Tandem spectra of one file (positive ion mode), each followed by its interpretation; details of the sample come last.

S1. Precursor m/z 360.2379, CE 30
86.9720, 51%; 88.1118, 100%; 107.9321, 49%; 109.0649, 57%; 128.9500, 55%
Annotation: Ion formula probably C18H34NO6+. This scan alone may not settle the call. The spectrum may be mixed. RT = 287 s

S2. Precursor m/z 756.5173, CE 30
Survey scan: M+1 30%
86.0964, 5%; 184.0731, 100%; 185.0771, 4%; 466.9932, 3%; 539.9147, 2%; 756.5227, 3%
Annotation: The ion is C41H75NO9P+. This scan alone may not settle the call. RT = 288 s

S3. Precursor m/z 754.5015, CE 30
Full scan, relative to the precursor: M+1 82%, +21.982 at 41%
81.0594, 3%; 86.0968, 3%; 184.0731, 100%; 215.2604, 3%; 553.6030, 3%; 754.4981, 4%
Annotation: Ion C41H73NO9P+, likely [M+H]+ of C41H72NO9P; structure open. RT = 288 s

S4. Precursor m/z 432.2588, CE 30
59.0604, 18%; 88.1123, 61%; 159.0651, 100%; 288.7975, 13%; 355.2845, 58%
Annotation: Small ions: 159.0651 C7H11O4+, 88.1123 C5H14N+, 59.0604 C2H7N2+. No formula scored well. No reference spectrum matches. The spectrum may be mixed. RT = 288 s

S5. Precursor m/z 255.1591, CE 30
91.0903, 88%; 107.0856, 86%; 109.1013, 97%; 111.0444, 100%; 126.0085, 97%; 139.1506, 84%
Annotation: Neutral losses: C6H10O4 to 109.1013. Ion formula probably C14H23O4+. This scan alone may not settle the call. The spectrum may be mixed. RT = 288 s.
Chance of each structure for C14H22O4 [M+H]+: CCOC(=O)C1=CC(OC(CC)CC)C2OC2C1: 0.08 | [(2S)-5-oxo-2H-pyran-2-yl]methyl octanoate, CCCCCCCC(=O)OCC1C=CC(=O)CO1: 0.03 | something else: 0.89

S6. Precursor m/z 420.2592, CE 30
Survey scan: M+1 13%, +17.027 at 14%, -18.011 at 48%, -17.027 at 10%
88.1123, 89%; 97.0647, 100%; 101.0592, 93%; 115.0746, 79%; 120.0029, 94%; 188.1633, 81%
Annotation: Ion formula probably C20H38NO8+. This scan alone may not settle the call. RT = 289 s

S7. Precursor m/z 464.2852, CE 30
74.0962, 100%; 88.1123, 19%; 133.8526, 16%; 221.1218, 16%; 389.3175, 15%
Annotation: Ion formula probably C22H42NO9+. This ion alone may not settle the call. The spectrum may be mixed. RT = 289 s

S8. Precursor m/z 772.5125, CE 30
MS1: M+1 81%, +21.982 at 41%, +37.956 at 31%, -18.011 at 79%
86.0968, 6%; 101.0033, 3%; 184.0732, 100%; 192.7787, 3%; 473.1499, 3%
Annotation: Assigned ions: 184.0732 C5H15NO4P+, 86.0968 C5H12N+. Probably PS 35:3, C41H74NO10P, as [M+H]+. RT = 289 s

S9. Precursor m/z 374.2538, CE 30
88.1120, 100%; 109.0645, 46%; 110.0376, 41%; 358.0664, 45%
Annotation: Ion formula probably C19H36NO6+. This scan alone may not settle the call. The spectrum may be mixed. RT = 289 s

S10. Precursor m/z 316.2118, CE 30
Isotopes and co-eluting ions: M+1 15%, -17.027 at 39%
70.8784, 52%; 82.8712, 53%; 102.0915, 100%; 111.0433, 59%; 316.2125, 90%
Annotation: Assigned ions: 111.0433 C6H7O2+, 102.0915 C5H12NO+. Ion formula probably C16H30NO5+. RT = 289 s

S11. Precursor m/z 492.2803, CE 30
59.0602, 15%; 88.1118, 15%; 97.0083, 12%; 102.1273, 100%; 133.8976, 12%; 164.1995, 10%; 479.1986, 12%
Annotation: Small ions: 102.1273 C6H16N+, 88.1118 C5H14N+, 59.0602 C2H7N2+. No formula scored well. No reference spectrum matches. The spectrum may be mixed. RT = 289 s

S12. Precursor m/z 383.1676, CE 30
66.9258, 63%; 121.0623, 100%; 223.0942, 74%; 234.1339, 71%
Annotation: Ion formula probably C17H28NaO8+. This ion alone may not settle the call. The spectrum may be mixed. RT = 289 s

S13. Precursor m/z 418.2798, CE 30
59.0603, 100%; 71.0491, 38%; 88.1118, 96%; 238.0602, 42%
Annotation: Ion formula probably C21H40NO7+. This scan alone may not settle the call. Some main peaks are unassigned, so the spectrum may be mixed. The spectrum may be mixed. RT = 290 s

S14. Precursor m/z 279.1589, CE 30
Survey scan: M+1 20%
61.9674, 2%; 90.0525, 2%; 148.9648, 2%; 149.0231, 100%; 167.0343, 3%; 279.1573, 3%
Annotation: Ion C16H23O4+, likely [M+H]+ of C16H22O4; structure open. RT = 290 s.
Chance of each structure for C16H22O4 [M+H]+: Dibutyl phthalate, CCCCOC(=O)c1ccccc1C(=O)OCCCC: 0.26 | Diisobutyl phthalate, CC(C)COC(=O)c1ccccc1C(=O)OCC(C)C: 0.05 | Octyl hydrogen phthalate, CCCCCCCCOC(=O)c1ccccc1C(=O)O: 0.05 | something else: 0.64

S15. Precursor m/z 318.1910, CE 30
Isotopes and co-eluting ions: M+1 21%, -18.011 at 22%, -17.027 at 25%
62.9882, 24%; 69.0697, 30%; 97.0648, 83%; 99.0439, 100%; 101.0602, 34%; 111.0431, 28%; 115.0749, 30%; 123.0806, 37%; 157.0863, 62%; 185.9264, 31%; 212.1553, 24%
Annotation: Main product ions: 157.0863 C8H13O3+, 123.0806 C8H11O+, 115.0749 C6H11O2+, 101.0602 C5H9O2+, 99.0439 C5H7O2+, 97.0648 C6H9O+. Ion formula probably C15H28NO6+. RT = 290 s

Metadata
Instrument: Thermo Orbitrap ID-X Tribrid
Sample: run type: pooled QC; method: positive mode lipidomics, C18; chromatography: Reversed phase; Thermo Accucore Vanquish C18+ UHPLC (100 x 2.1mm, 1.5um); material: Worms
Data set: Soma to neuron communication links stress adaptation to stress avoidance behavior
